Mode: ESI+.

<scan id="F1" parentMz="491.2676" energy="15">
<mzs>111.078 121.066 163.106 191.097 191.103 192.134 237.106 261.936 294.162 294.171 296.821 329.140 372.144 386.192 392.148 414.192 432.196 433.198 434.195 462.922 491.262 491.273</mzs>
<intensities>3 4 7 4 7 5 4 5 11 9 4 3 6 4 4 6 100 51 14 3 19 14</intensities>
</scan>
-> Mass differences fit C3H9N to 432.196. Retention time: 13.2 min.

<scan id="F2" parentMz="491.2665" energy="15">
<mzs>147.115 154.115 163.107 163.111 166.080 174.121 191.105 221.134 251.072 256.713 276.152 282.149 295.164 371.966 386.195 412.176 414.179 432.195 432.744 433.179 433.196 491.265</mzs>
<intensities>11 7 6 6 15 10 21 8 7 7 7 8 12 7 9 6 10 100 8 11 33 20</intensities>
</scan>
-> Mass differences fit C3H9N to 432.195. Retention time: 12.5 min.

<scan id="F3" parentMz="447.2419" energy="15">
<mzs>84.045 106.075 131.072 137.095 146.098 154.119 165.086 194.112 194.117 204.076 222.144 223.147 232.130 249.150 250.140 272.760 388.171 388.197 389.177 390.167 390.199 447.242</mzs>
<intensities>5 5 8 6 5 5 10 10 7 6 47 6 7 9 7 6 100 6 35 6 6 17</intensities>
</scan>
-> Mass differences fit C3H9N to 388.171. Retention time: 13.1 min.

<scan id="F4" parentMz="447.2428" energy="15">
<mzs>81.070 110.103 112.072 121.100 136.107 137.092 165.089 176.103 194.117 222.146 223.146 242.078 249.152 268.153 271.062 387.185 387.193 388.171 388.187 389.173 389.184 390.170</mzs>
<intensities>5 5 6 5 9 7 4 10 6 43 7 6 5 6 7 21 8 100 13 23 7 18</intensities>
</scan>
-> Mass differences fit C3H9N to 388.171. Retention time: 13.5 min.

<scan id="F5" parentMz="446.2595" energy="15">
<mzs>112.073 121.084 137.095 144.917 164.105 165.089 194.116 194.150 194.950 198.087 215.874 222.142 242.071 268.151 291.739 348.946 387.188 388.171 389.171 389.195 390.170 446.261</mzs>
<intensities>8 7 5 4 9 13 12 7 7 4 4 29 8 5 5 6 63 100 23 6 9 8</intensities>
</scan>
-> Mass differences fit C3H9N to 387.188. Retention time: 13.8 min.

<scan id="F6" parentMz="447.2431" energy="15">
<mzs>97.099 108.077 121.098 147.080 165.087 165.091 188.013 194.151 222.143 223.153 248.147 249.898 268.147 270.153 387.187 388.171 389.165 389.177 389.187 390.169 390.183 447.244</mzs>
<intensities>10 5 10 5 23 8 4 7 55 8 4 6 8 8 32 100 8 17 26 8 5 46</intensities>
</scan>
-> Mass differences fit C3H9N to 388.171. Retention time: 13.6 min.

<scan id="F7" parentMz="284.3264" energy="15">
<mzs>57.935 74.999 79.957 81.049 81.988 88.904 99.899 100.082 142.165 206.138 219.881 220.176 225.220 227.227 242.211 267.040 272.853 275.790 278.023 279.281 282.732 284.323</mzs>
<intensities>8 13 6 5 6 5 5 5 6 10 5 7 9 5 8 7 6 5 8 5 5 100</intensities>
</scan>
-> Unknown. Retention time: 19.0 min.

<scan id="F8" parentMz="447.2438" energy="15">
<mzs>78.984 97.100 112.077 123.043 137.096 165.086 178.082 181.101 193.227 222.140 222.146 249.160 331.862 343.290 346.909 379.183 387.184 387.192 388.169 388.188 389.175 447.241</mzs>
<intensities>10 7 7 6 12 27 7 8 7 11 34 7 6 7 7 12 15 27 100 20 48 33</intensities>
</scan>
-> Mass differences fit C3H9N to 388.169, C5H8 to 379.183. Retention time: 13.8 min.

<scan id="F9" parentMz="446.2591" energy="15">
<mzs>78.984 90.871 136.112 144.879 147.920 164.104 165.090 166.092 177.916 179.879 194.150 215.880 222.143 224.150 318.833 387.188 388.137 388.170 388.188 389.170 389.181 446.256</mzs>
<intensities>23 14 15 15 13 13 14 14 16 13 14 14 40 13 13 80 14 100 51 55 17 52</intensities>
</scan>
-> Mass differences fit C3H9N to 387.188. Retention time: 14.0 min.

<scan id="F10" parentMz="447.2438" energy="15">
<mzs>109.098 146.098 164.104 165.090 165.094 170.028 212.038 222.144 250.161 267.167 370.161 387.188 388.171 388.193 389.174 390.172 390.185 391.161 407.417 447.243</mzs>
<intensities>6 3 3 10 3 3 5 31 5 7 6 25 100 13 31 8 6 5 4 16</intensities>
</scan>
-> Ranked ion formulas (unconfirmed): C19H35N4O8+ (84% of fragment height). Mass differences fit C3H9N to 388.171. Retention time: 13.3 min.

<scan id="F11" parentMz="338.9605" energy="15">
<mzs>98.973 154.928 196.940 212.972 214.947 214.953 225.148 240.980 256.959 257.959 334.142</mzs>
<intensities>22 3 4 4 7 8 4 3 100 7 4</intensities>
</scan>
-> Likely inorganic or metal-containing ion. Retention time: 20.4 min.

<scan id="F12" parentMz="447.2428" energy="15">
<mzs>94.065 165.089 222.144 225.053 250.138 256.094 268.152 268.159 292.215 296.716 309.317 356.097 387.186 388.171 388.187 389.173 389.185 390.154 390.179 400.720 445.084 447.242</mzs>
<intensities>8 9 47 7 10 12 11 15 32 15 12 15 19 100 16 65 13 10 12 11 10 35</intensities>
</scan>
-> Mass differences fit C3H9N to 388.171. Retention time: 12.4 min.

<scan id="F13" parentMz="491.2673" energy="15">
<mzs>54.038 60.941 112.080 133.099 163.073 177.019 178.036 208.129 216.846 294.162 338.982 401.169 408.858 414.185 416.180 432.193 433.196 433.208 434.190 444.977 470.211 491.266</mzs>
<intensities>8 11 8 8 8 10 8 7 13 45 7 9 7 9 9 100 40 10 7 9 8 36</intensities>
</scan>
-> Mass differences fit C3H9N to 432.193. Retention time: 12.7 min.

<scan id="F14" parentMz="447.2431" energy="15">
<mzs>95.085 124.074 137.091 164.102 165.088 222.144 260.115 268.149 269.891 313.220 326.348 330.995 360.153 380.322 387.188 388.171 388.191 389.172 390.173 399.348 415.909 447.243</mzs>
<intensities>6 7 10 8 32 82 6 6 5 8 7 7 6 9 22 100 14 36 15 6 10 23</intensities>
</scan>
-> Mass differences fit C3H9N to 388.171. Retention time: 12.9 min.

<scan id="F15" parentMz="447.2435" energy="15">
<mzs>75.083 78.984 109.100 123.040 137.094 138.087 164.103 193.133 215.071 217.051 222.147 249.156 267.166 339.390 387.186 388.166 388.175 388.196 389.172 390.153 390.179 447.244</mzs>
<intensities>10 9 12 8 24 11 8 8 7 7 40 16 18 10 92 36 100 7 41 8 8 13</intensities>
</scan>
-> Mass differences fit C3H9N to 388.166. Retention time: 14.0 min.

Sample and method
MS platform: Waters SYNAPT G2-S
